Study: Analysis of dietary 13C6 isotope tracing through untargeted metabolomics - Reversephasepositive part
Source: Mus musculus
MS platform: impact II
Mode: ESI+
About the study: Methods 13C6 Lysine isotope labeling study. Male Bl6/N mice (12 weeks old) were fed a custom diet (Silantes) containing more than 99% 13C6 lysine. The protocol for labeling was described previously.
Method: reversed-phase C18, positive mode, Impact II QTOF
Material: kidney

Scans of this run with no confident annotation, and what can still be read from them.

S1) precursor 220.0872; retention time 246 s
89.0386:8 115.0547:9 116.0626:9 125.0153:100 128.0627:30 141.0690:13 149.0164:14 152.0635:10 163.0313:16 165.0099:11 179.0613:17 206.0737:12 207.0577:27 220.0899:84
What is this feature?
[M+H-H2O]+ of C13H16ClNO; best candidate, uncertain: Ketamine, CNC1(c2ccccc2Cl)CCCCC1=O. Class: Benzene and substituted derivatives. Confidence 0.67.
Structure candidates for C13H16ClNO [M+H-H2O]+, most likely first: Ketamine, CNC1(c2ccccc2Cl)CCCCC1=O: 0.67 | 1-(2-chlorophenyl)-2-methyliminocyclohexan-1-ol, CN=C1CCCCC1(O)c1ccccc1Cl: 0.04 | not listed: 0.29
Fragment ions: 89.0386: C7H5+ loss of C6H10ClN | 115.0547: C9H7+ loss of C4H8ClN | 125.0153: C7H6Cl+ loss of C6H9N | 128.0627: C10H8+• | 141.0690: C11H9+ loss of C2H6ClN | 163.0313: C10H8Cl+ loss of C3H7N | 179.0613: C11H12Cl+ loss of C2H3N | 206.0737: C12H13ClN+ loss of CH2 | 220.0899: C13H15ClN+ precursor

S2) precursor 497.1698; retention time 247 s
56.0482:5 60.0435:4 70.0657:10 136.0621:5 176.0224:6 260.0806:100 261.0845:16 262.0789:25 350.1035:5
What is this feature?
[2M+Na]+ of C13H16ClNO; best candidate, uncertain: Ketamine, CNC1(c2ccccc2Cl)CCCCC1=O. Class: Benzene and substituted derivatives. Another ion of the same compound would help confirm this. Confidence 0.61.
Fragment ions: 60.0435: C2H6NO+ | 70.0657: C4H8N+ | 260.0806: C13H16ClNNaO+ | 350.1035: C17H23Cl2NNaO+ loss of C9H9NO

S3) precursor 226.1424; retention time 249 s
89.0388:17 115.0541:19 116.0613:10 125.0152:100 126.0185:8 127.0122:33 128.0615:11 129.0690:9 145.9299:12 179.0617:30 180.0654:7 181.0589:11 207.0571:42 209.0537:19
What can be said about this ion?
Composition C12H20NO3+; not identified further. This scan alone may not settle the call. Some main peaks are unassigned, so the spectrum may be mixed.

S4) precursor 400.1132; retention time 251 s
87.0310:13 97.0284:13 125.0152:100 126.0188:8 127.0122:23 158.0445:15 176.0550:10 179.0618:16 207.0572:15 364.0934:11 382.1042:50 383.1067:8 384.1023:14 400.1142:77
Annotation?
Neutral losses: H2O to 382.1042, 2 H2O to 364.0934. Low-mass fragments fit 97.0284 C5H5O2+.

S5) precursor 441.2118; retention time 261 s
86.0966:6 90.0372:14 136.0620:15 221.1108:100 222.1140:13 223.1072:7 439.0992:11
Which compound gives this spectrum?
[2M+H]+ of C12H16N2S, probably Xylazine, Cc1cccc(C)c1NC1=NCCCS1. Class: Benzene and substituted derivatives. Another ion of the same compound would help confirm this. Confidence 0.81.
Fragment ions: 86.0966: C5H12N+ | 90.0372: C3H8NS+ | 221.1108: C12H17N2S+

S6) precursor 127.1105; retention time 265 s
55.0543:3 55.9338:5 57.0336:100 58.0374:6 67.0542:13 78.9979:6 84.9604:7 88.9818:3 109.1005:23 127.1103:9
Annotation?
Likely formula C8H14O ([M+H]+, ion C8H15O+). Class: Organooxygen compounds. Confidence 0.86.
Structure candidates for C8H14O [M+H]+, most likely first: octenal, CCCCCC=CC=O: 0.48 | oct-6-en-3-one, CC=CCCC(=O)CC: 0.07 | 5-methylhept-2-enal, CCC(C)CC=CC=O: 0.03 | not listed: 0.42
Fragment ions: 57.0336: C3H5O+ loss of C5H10 | 67.0542: C5H7+ loss of C3H8O | 109.1005: C8H13+ loss of H2O | 127.1103: C8H15O+ precursor

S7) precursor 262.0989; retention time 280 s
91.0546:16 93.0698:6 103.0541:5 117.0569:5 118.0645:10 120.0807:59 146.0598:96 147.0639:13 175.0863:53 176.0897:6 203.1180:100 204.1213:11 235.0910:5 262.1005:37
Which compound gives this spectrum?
Formula candidates: C13H16N3OS+, score 0.87. Top candidate: [M+H]+ of C13H15N3OS. Under C13H16N3OS+: assigned ions: 235.0910 C12H15N2OS+, 203.1180 C12H15N2O+, 175.0863 C10H11N2O+, 146.0598 C9H8NO+, 120.0807 C8H10N+, 118.0645 C8H8N+, 103.0541 C8H7+, 93.0698 C7H9+, 91.0546 C7H7+.

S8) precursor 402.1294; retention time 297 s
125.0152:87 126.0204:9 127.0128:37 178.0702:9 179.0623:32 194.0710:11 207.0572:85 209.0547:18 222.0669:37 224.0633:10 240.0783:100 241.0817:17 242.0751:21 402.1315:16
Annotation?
Neutral losses: C6H10O5 to 240.0783.

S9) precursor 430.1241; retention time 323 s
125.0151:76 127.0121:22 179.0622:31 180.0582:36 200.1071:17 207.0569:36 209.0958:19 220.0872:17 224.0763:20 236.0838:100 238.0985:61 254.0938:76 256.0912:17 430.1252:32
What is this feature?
Likely formula C19H24ClNO8 ([M+H]+, ion C19H25ClNO8+). Confidence 0.78.
Structure candidates for C19H24ClNO8 [M+H]+, most likely first: CN(OC1OC(C(=O)O)C(O)C(O)C1O)C1(c2ccccc2Cl)CCCCC1=O (in silico): 0.15 | not listed: 0.85
Fragment ions: 125.0151: C7H6Cl+ | 179.0622: C11H12Cl+ | 180.0582: C10H11ClN+ | 200.1071: C13H14NO+ | 207.0569: C12H12ClO+ | 209.0958: C15H13O+ | 220.0872: C16H12O+• | 224.0763: C7H14NO7+ | 236.0838: C13H15ClNO+ loss of C6H10O7 | 238.0985: C13H17ClNO+ loss of C6H8O7 | 254.0938: C13H17ClNO2+ loss of C6H8O6 | 430.1252: C19H25ClNO8+ precursor

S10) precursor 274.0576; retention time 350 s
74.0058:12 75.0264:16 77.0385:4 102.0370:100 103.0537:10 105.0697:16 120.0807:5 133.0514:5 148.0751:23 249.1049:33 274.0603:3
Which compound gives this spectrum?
Composition C13H14ClNNaO2+; not identified further. Another ion of the same compound would help confirm this. Some main peaks are unassigned, so the spectrum may be mixed.

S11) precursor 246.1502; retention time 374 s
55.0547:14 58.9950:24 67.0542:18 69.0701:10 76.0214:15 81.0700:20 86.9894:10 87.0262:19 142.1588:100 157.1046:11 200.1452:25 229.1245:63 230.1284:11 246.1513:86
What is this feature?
[M+H]+ of C12H23NO2S; best candidate, uncertain: 2-octyl-1,3-thiazolidine-4-carboxylic acid, CCCCCCCCC1NC(C(=O)O)CS1. Class: Carboxylic acids and derivatives. Confidence 0.70.
Structure candidates for C12H23NO2S [M+H]+, most likely first: 2-octyl-1,3-thiazolidine-4-carboxylic acid, CCCCCCCCC1NC(C(=O)O)CS1: 0.70 | not listed: 0.30
Fragment ions: 55.0547: C4H7+ loss of C8H17NO2S | 58.9950: C2H3S+ loss of C10H21NO2 | 67.0542: C5H7+ loss of C7H17NO2S | 69.0701: C5H9+ loss of C7H15NO2S | 76.0214: C2H6NS+ loss of C10H18O2 | 81.0700: C6H9+ loss of C6H15NO2S | 86.9894: C3H3OS+ loss of C9H21NO | 87.0262: C4H7S+ loss of C8H17NO2 | 142.1588: C9H20N+ loss of C3H4O2S | 157.1046: C9H17S+ loss of C3H7NO2 | 229.1245: C12H21O2S+ loss of NH3 | 246.1513: C12H24NO2S+ precursor

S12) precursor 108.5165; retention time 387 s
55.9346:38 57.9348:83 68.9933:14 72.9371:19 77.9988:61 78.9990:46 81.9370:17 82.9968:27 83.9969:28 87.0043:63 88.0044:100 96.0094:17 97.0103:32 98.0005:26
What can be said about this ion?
Reads as inorganic or metal-containing ion. This scan alone may not settle the call. Confidence 0.76.

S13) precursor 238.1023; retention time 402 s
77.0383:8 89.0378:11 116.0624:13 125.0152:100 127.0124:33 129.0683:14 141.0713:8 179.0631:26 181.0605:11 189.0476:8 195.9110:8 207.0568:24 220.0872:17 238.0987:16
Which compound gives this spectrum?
Low-mass fragments fit 77.0383 C6H5+.

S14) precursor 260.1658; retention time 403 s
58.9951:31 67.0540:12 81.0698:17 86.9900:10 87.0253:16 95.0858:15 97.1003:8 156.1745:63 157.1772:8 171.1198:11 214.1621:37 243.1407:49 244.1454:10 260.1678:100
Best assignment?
[M+H]+ of C13H25NO2S; best candidate, uncertain: 2-nonyl-1,3-thiazolidine-4-carboxylic acid, CCCCCCCCCC1NC(C(=O)O)CS1. Class: Carboxylic acids and derivatives. Confidence 0.56.
Structure candidates for C13H25NO2S [M+H]+, most likely first: 2-nonyl-1,3-thiazolidine-4-carboxylic acid, CCCCCCCCCC1NC(C(=O)O)CS1: 0.56 | not listed: 0.44
Fragment ions: 58.9951: C2H3S+ | 67.0540: C5H7+ loss of C8H19NO2S | 81.0698: C6H9+ loss of C7H17NO2S | 86.9900: C3H3OS+ loss of C10H23NO | 87.0253: C4H7S+ loss of C9H19NO2 | 95.0858: C7H11+ loss of C6H15NO2S | 97.1003: C7H13+ loss of C6H13NO2S | 156.1745: C10H22N+ loss of C3H4O2S | 171.1198: C10H19S+ loss of C3H7NO2 | 214.1621: C12H24NS+ loss of CH2O2 | 243.1407: C13H23O2S+ loss of NH3 | 260.1678: C13H26NO2S+ precursor

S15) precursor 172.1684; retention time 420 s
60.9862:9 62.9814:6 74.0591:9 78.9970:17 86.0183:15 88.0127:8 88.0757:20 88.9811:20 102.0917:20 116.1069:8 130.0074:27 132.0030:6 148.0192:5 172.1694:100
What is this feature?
Likely formula C10H21NO ([M+H]+, ion C10H22NO+).

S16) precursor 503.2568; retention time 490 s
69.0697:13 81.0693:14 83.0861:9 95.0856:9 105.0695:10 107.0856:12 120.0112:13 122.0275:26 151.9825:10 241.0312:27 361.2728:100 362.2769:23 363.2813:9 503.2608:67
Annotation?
Low-mass fragments fit 107.0856 C8H11+, 105.0695 C8H9+, 95.0856 C7H11+, 83.0861 C6H11+, 81.0693 C6H9+, 69.0697 C5H9+. Formula candidates: C24H43N2O5S2+, score 0.18.

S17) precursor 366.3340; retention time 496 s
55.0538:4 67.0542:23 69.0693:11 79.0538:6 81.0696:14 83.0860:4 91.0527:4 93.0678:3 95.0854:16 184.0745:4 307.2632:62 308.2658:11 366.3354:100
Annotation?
A weak lead: FA 18:2 ester of choline, C23H44NO2, [M]+. Confidence 0.63.
Fragment ions: 55.0538: C4H7+ | 67.0542: C5H7+ | 69.0693: C5H9+ | 79.0538: C6H7+ | 81.0696: C6H9+ | 83.0860: C6H11+ | 95.0854: C7H11+ | 307.2632: C20H35O2+ loss of C3H9N | 366.3354: C23H44NO2+ precursor

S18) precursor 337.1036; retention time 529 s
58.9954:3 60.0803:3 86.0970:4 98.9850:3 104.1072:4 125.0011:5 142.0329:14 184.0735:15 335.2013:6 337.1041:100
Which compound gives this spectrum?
Low-mass fragments fit 104.1072 C5H14NO+, 86.0970 C5H12N+, 60.0803 C3H10N+.

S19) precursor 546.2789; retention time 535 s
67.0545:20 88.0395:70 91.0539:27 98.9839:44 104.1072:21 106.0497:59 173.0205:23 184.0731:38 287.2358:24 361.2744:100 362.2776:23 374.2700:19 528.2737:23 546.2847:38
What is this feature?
A weak lead: LPS 20:4, C26H44NO9P, [M+H]+. Confidence 0.56.
Fragment ions: 67.0545: C5H7+ | 88.0395: C3H6NO2+ | 91.0539: C7H7+ | 98.9839: H4O4P+ | 104.1072: C5H14NO+ | 106.0497: C3H8NO3+ | 173.0205: C3H10O6P+ | 184.0731: C5H15NO4P+ | 287.2358: C20H31O+ | 361.2744: C23H37O3+ loss of C3H8NO6P | 374.2700: C23H36NO3+ loss of C3H9O6P | 528.2737: C26H43NO8P+ loss of H2O | 546.2847: C26H45NO9P+ precursor

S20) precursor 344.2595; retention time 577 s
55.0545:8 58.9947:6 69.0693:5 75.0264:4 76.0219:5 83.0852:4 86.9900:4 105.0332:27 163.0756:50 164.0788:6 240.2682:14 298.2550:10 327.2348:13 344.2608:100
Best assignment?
Likely formula C19H37NO2S ([M+H]+, ion C19H38NO2S+). Class: Carboxylic acids and derivatives. Confidence 0.84.
Structure candidates for C19H37NO2S [M+H]+, most likely first: CCCCCCCCCCCCCCCC1NC(C(=O)O)CS1 (in silico): 0.21 | not listed: 0.79
Fragment ions: 55.0545: C4H7+ | 58.9947: C2H3S+ | 69.0693: C5H9+ | 75.0264: C3H7S+ | 76.0219: C2H6NS+ | 83.0852: C6H11+ | 86.9900: C3H3OS+ | 105.0332: C7H5O+ | 240.2682: C16H34N+ loss of C3H4O2S | 298.2550: C18H36NS+ loss of CH2O2 | 327.2348: C19H35O2S+ loss of NH3 | 344.2608: C19H38NO2S+ precursor

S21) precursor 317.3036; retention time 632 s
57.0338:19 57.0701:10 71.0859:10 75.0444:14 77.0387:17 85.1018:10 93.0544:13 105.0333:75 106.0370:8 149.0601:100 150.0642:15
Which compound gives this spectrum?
Tentative composition C19H41O3+.

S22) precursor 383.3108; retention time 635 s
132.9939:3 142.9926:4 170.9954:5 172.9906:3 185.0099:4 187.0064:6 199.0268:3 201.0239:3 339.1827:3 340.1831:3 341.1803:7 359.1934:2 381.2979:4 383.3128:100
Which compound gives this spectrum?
No annotation.

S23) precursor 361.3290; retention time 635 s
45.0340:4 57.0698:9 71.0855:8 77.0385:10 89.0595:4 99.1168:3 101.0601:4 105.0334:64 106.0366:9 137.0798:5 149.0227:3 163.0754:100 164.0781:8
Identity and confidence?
Composition C21H45O4+; not identified further. Another ion of the same compound would help confirm this.

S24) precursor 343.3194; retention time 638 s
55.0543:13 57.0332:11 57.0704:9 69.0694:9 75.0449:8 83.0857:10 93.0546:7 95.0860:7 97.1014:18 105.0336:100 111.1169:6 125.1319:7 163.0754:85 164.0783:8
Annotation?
Composition C21H43O3+; not identified further.

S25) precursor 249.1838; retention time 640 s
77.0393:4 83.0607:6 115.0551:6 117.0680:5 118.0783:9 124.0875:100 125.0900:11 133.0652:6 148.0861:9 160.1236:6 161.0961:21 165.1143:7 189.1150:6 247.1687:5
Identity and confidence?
Formula candidates: C16H25O2+, score 0.75. Under C16H25O2+: fragment formulas: 161.0961 C11H13O+, 133.0652 C9H9O+, 115.0551 C9H7+, 77.0393 C6H5+.

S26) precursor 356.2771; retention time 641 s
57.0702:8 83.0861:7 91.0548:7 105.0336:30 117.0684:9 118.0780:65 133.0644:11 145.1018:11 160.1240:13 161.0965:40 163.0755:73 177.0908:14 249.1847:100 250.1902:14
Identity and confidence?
Formula candidates: C20H38NO4+, score 0.66. Under C20H38NO4+: peaks explained: 177.0908 C11H13O2+, 163.0755 C10H11O2+, 161.0965 C11H13O+, 145.1018 C11H13+, 133.0644 C9H9O+, 105.0336 C7H5O+, 91.0548 C7H7+, 83.0861 C6H11+, 57.0702 C4H9+.

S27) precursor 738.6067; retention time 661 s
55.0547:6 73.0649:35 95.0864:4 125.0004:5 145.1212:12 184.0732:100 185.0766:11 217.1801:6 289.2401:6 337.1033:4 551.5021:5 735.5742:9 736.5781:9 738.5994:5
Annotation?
Low-mass fragments fit 73.0649 C4H9O+, 55.0547 C4H7+.

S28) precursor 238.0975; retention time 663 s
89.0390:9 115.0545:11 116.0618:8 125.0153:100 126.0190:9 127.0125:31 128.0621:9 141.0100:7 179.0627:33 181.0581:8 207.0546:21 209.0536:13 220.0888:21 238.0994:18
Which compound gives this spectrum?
[M+H]+ of C13H16ClNO; probably Ketamine, CNC1(c2ccccc2Cl)CCCCC1=O or a near isomer. Class: Benzene and substituted derivatives. Confidence 0.86.
Structure candidates for C13H16ClNO [M+H]+, most likely first: Ketamine, CNC1(c2ccccc2Cl)CCCCC1=O: 0.32 | 1-(2-chlorophenyl)-2-methyliminocyclohexan-1-ol, CN=C1CCCCC1(O)c1ccccc1Cl: 0.16 | 2-(2-chlorophenyl)-3-(methylamino)cyclohexan-1-one, CNC1CCCC(=O)C1c1ccccc1Cl: 0.04 | not listed: 0.48
Fragment ions: 89.0390: C7H5+ loss of C6H12ClNO | 115.0545: C9H7+ loss of C4H10ClNO | 125.0153: C7H6Cl+ loss of C6H11NO | 141.0100: C7H6ClO+ loss of C6H11N | 179.0627: C11H12Cl+ loss of C2H5NO | 220.0888: C13H15ClN+ loss of H2O | 238.0994: C13H17ClNO+ precursor

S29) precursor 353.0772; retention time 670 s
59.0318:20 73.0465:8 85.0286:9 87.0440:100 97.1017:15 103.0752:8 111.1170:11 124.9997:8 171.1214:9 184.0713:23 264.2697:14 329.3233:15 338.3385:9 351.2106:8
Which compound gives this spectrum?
[M+K]+ of C18H18O5; best candidate, uncertain: Diethylene glycol dibenzoate, O=C(OCCOCCOC(=O)c1ccccc1)c1ccccc1. Another ion of the same compound would help confirm this. Confidence 0.60.
Fragment ions: 85.0286: C4H5O2+ | 87.0440: C4H7O2+ | 97.1017: C7H13+ | 103.0752: C5H11O2+ | 124.9997: C4H6KO2+
